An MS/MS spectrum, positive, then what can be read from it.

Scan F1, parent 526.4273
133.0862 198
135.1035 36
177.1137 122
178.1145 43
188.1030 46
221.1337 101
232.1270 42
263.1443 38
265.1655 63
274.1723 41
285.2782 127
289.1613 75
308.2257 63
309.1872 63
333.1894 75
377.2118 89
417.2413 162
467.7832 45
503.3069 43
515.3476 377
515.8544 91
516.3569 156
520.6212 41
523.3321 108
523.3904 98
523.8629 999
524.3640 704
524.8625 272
Ion formula probably C27H60NO8+. This scan alone may not settle the call. Some main peaks are unassigned, so the spectrum may be mixed. Elutes at 7.1 min.

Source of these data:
Source: Homo sapiens
Mass spectrometer: maXis
Preparation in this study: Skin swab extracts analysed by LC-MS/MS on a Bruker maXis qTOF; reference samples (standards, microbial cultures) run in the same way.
This injection: material: skin swab
Study: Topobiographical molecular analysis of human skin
